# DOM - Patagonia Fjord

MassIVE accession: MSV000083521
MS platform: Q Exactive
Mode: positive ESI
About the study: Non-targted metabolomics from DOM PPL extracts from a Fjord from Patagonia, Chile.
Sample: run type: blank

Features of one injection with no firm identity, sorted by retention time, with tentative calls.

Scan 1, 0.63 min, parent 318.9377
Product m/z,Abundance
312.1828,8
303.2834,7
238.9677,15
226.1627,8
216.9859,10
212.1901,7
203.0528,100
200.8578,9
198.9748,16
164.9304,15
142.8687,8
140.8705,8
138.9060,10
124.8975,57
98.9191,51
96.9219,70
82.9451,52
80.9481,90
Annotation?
Likely inorganic or metal-containing ion. (p = 0.65)

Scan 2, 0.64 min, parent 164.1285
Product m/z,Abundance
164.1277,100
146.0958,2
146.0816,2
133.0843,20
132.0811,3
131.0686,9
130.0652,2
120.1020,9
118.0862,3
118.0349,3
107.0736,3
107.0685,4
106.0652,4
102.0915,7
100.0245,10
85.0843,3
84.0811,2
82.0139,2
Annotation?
Ion formula probably C7H18NO3+. The call may need more than this one scan.

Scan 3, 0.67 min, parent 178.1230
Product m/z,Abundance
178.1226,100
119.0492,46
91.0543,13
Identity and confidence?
The ion is C11H16NO+. (p = 1.00).
Peaks:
- 91.0543: C7H7+ (C4H9NO lost)
- 119.0492: C8H7O+ (C3H9N lost)
- 178.1226: precursor

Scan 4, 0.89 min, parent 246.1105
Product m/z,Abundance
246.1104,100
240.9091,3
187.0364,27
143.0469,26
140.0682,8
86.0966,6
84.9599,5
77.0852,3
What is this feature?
Ion formula probably C12H17NNaO3+. (p = 0.88).
Peaks:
- 86.0966: C5H12N+ (C7H5NaO3 lost)
- 140.0682: C5H11NNaO2+ (C7H6O lost)
- 143.0469: C8H8NaO+ (C4H9NO2 lost)
- 187.0364: C9H8NaO3+ (C3H9N lost)
- 246.1104: precursor

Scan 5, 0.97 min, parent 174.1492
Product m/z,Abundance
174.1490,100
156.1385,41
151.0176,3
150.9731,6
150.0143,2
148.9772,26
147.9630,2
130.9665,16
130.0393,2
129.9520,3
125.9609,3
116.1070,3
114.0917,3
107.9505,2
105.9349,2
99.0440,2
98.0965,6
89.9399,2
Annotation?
C9H20NO2+; most likely C9H19NO2 as [M+H]+. No structure assigned.

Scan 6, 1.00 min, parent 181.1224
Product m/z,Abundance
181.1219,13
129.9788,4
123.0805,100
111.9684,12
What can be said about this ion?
C11H17O2+; most likely C11H16O2 as [M+H]+. No structure assigned. This scan alone may not settle the call. (p = 0.90).
Ranked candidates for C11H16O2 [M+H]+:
- 3,4,4-trimethyl-5-(2-oxopropyl)cyclopent-2-en-1-one, CC(=O)CC1C(=O)C=C(C)C1(C)C (6%)
- 3-methyl-2-(3-oxobutyl)cyclohex-2-en-1-one, CC(=O)CCC1=C(C)CCCC1=O (5%)
- none of these (89%)
Peaks:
- 123.0805: C8H11O+ (C3H6O lost)
- 181.1219: precursor

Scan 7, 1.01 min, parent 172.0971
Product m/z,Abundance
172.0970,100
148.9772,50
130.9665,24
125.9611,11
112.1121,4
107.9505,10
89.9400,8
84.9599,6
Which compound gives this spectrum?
Ion formula probably C8H14NO3+. The call may need more than this one scan.

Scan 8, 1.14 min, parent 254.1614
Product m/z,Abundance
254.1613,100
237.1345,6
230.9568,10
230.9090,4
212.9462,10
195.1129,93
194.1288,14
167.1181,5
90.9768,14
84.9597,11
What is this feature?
Tentatively Verpacamide A, NC(N)=NCCCC1NC(=O)C2CCCN2C1=O or a related isomer (C11H19N5O2, [M+H]+). Class: Carboxylic acids and derivatives. (p = 0.57).
Ranked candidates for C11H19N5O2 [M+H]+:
- Verpacamide A, NC(N)=NCCCC1NC(=O)C2CCCN2C1=O (57%)
- none of these (43%)
Peaks:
- 167.1181: C9H15N2O+ (C2H5N3O lost)
- 194.1288: C10H16N3O+ (CH4N2O lost)
- 195.1129: C10H15N2O2+ (CH5N3 lost)
- 237.1345: C11H17N4O2+ (NH3 lost)
- 254.1613: precursor

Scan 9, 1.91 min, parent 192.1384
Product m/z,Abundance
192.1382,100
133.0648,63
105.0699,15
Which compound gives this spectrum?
The ion is C12H18NO+. (p = 1.00).
Ranked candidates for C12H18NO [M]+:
- trimethyl-[2-(4-methylphenyl)-2-oxoethyl]azanium, Cc1ccc(C(=O)C[N+](C)(C)C)cc1 (22%)
- none of these (78%)
Peaks:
- 105.0699: C8H9+ (C4H9NO lost)
- 133.0648: C9H9O+ (C3H9N lost)
- 192.1382: precursor

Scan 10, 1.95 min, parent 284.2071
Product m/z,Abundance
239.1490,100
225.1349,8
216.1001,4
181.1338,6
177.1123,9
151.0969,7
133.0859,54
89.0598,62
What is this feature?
[M+NH4]+ of C12H26O6; best candidate, uncertain: 3,6,9,12,15-Pentaoxaheptadecan-1-ol, CCOCCOCCOCCOCCOCCO. Class: Organooxygen compounds. (p = 0.54).
Ranked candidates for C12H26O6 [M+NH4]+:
- 3,6,9,12,15-Pentaoxaheptadecan-1-ol, CCOCCOCCOCCOCCOCCO (54%)
- none of these (46%)
Peaks:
- 89.0598: C4H9O2+ (C8H21NO4 lost)
- 133.0859: C6H13O3+ (C6H17NO3 lost)
- 151.0969: C6H15O4+ (C6H15NO2 lost)
- 239.1490: C10H23O6+ (C2H7N lost)

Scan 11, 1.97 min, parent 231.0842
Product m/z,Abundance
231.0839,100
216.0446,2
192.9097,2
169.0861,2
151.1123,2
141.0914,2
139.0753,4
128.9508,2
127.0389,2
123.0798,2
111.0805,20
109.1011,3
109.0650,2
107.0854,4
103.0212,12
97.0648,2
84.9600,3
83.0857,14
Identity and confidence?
Ion formula probably C8H16NaO6+. The call may need more than this one scan. (p = 0.74).
Peaks:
- 83.0857: C6H11+ (C2H5NaO6 lost)
- 97.0648: C6H9O+ (C2H7NaO5 lost)
- 109.0650: C7H9O+ (CH7NaO5 lost)
- 111.0805: C7H11O+ (CH5NaO5 lost)
- 123.0798: C8H11O+ (H5NaO5 lost)
- 127.0389: C6H7O3+ (C2H9NaO3 lost)
- 139.0753: C8H11O2+ (H5NaO4 lost)
- 231.0839: precursor

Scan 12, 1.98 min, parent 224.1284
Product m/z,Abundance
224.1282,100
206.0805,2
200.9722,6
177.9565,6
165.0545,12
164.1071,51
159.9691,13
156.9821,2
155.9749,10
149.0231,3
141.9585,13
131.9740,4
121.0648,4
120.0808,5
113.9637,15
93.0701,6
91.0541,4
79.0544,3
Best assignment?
Ion formula probably C12H18NO3+. (p = 0.84).
Peaks:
- 79.0544: C6H7+ (C6H11NO3 lost)
- 91.0541: C7H7+ (C5H11NO3 lost)
- 93.0701: C7H9+ (C5H9NO3 lost)
- 120.0808: C8H10N+ (C4H8O3 lost)
- 121.0648: C8H9O+ (C4H9NO2 lost)
- 164.1071: C10H14NO+ (C2H4O2 lost)
- 165.0545: C9H9O3+ (C3H9N lost)
- 224.1282: precursor

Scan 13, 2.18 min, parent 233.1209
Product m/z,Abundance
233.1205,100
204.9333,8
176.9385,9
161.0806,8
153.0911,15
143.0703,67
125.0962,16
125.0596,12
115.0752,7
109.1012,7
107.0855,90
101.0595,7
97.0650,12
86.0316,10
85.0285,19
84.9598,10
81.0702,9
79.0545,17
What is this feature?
Ranked ion formulas (unconfirmed): C11H21O3S+ (74% of fragment height). Assuming C11H21O3S+: peaks explained: 153.0911 C9H13O2+, 143.0703 C7H11O3+, 125.0962 C8H13O+, 125.0596 C7H9O2+, 115.0752 C6H11O2+, 109.1012 C8H13+, 107.0855 C8H11+, 101.0595 C5H9O2+, 97.0650 C6H9O+, 85.0285 C4H5O2+, 81.0702 C6H9+, 79.0545 C6H7+. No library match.

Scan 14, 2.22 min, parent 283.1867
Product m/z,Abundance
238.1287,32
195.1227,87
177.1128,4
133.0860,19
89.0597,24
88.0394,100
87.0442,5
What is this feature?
Losses from the precursor: C2H7N to 238.1287. Ranked ion formulas (unconfirmed): C11H27N2O6+ (91% of fragment height). Assuming C11H27N2O6+: main product ions: 238.1287 C9H20NO6+, 195.1227 C8H19O5+, 177.1128 C8H17O4+, 133.0860 C6H13O3+, 89.0597 C4H9O2+, 88.0394 C3H6NO2+, 87.0442 C4H7O2+. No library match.

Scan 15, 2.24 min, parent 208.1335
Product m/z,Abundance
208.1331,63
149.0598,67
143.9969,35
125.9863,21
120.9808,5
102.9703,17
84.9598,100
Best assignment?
Ion formula probably C12H18NO2+. The call may need more than this one scan. Much of the strong signal is not assigned to this ion.

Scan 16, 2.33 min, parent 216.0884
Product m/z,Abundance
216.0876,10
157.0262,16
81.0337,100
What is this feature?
C10H10N5O+; most likely C10H9N5O as [M+H]+. No structure assigned. (p = 0.78).
Ranked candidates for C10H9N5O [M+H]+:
- kinetin, c1coc(CNc2[nH]cnc3ncnc2-3)c1 (21%)
- N-(furan-2-ylmethyl)-1H-pyrazolo[5,4-d]pyrimidin-4-amine, c1coc(CN=c2ncnc3[nH][nH]cc2-3)c1 (5%)
- none of these (74%)
Peaks:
- 81.0337: C5H5O+ (C5H5N5 lost)
- 216.0876: precursor

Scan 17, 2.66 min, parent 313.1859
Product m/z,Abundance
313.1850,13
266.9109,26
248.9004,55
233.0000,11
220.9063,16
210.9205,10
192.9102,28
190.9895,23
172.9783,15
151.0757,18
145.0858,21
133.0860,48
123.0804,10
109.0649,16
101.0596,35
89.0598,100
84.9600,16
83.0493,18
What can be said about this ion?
Ion formula probably C13H29O8+. (p = 0.84).
Ranked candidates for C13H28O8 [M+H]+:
- pentaerythritol ethoxylate (3/4 EO/OH), OCCOCC(COCCO)(COCCO)COCCO (10%)
- OCCOCCOCCOCC(CO)OCCOCCO (7%)
- OCCOCCOCCOCOCCOCCOCCO (7%)
- OCCOCCOCC(CO)(COCCO)COCCO (6%)
- OCCOCCOCC(COCCOCCO)OCCO (5%)
- none of these (65%)
Peaks:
- 83.0493: C5H7O+
- 89.0598: C4H9O2+
- 101.0596: C5H9O2+
- 109.0649: C7H9O+
- 123.0804: C8H11O+ (C5H18O7 lost)
- 133.0860: C6H13O3+ (C7H16O5 lost)
- 145.0858: C7H13O3+ (C6H16O5 lost)
- 151.0757: C9H11O2+ (C4H18O6 lost)
- 313.1850: precursor

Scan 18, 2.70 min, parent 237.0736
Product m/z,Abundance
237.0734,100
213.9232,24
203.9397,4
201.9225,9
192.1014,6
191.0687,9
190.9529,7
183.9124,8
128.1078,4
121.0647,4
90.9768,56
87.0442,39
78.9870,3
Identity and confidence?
The ion is C10H14NaO5+. Another ion of the same compound would help confirm this.

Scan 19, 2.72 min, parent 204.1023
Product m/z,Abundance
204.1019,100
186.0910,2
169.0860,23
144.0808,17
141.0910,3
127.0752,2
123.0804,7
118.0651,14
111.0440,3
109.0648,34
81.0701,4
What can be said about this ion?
The ion is C12H14NO2+. This scan alone may not settle the call. (p = 0.95).
Peaks:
- 81.0701: C6H9+ (C6H5NO2 lost)
- 109.0648: C7H9O+ (C5H5NO lost)
- 111.0440: C6H7O2+ (C6H7N lost)
- 118.0651: C8H8N+ (C4H6O2 lost)
- 123.0804: C8H11O+ (C4H3NO lost)
- 127.0752: C7H11O2+ (C5H3N lost)
- 144.0808: C10H10N+ (C2H4O2 lost)
- 186.0910: C12H12NO+ (H2O lost)
- 204.1019: precursor

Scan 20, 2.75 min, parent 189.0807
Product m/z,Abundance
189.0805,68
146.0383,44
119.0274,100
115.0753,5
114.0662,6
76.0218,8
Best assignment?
C6H13N4OS+; most likely C6H12N4OS as [M+H]+. No structure assigned. (p = 0.77).
Ranked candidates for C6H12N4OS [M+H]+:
- CN(C)c1nsc(OCCN)n1 (in silico) (14%)
- none of these (86%)
Peaks:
- 76.0218: C2H6NS+ (C4H7N3O lost)
- 114.0662: C4H8N3O+ (C2H5NS lost)
- 119.0274: C3H7N2OS+ (C3H6N2 lost)
- 146.0383: C4H8N3OS+ (C2H5N lost)
- 189.0805: precursor

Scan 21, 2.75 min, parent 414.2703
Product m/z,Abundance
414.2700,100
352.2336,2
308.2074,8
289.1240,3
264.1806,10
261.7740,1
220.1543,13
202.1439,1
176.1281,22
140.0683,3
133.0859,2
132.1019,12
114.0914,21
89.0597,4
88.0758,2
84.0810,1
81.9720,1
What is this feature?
C18H40NO9+; most likely C18H39NO9 as [M+H]+. No structure assigned. (p = 0.80).
Ranked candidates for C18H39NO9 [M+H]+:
- OCCOCCOCCNCCOCCOCCOCCOCCOCCO (19%)
- OCCOCCOCCN(CCOCCOCCO)CCOCCOCCO (11%)
- OCCOCCOCCOCCOCCN(CCOCCO)CCOCCO (in silico) (3%)
- none of these (67%)
Peaks:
- 84.0810: C5H10N+
- 88.0758: C4H10NO+
- 89.0597: C4H9O2+
- 114.0914: C6H12NO+
- 132.1019: C6H14NO2+
- 133.0859: C6H13O3+
- 176.1281: C8H18NO3+
- 202.1439: C10H20NO3+
- 220.1543: C10H22NO4+ (C8H18O5 lost)
- 264.1806: C12H26NO5+ (C6H14O4 lost)
- 308.2074: C14H30NO6+ (C4H10O3 lost)
- 352.2336: C16H34NO7+ (C2H6O2 lost)
- 414.2700: precursor

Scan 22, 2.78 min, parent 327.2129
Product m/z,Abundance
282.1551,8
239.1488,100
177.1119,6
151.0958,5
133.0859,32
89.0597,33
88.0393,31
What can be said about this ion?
C13H31N2O7+; most likely C13H27NO7 as [M+NH4]+. No structure assigned. (p = 0.81).
Peaks:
- 88.0393: C3H6NO2+
- 89.0597: C4H9O2+
- 133.0859: C6H13O3+ (C7H18N2O4 lost)
- 151.0958: C6H15O4+ (C7H16N2O3 lost)
- 177.1119: C8H17O4+ (C5H14N2O3 lost)
- 239.1488: C10H23O6+ (C3H8N2O lost)
- 282.1551: C11H24NO7+ (C2H7N lost)

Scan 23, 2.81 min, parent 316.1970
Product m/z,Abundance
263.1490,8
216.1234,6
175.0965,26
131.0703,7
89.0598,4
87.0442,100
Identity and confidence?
Low-mass fragments fit 87.0442 C4H7O2+. Formula: undetermined. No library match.

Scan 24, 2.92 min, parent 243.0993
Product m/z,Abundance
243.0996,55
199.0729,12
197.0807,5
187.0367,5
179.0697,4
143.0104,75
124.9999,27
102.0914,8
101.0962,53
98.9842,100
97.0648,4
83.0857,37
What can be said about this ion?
[M+H]+ of C8H19O6P; best candidate, uncertain: 2-butoxyethyl 2-hydroxyethyl hydrogen phosphate, CCCCOCCOP(=O)(O)OCCO. Class: Organic phosphoric acids and derivatives. (p = 0.63).
Ranked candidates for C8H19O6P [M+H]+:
- 2-butoxyethyl 2-hydroxyethyl hydrogen phosphate, CCCCOCCOP(=O)(O)OCCO (63%)
- none of these (37%)
Peaks:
- 83.0857: C6H11+ (C2H9O6P lost)
- 97.0648: C6H9O+ (C2H11O5P lost)
- 98.9842: H4O4P+ (C8H16O2 lost)
- 101.0962: C6H13O+ (C2H7O5P lost)
- 124.9999: C2H6O4P+ (C6H14O2 lost)
- 143.0104: C2H8O5P+ (C6H12O lost)
- 187.0367: C4H12O6P+ (C4H8 lost)
- 199.0729: C6H16O5P+ (C2H4O lost)
- 243.0996: precursor

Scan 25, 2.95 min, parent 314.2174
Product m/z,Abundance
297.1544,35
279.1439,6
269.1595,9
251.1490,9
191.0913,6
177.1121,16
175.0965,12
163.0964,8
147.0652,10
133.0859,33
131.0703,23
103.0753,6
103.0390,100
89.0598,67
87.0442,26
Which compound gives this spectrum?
Ion formula probably C13H32NO7+. (p = 0.59).
Peaks:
- 87.0442: C4H7O2+
- 89.0598: C4H9O2+
- 103.0390: C4H7O3+
- 103.0753: C5H11O2+
- 131.0703: C6H11O3+ (C7H21NO4 lost)
- 133.0859: C6H13O3+ (C7H19NO4 lost)
- 147.0652: C6H11O4+ (C7H21NO3 lost)
- 163.0964: C7H15O4+ (C6H17NO3 lost)
- 251.1490: C11H23O6+ (C2H9NO lost)
- 269.1595: C11H25O7+ (C2H7N lost)
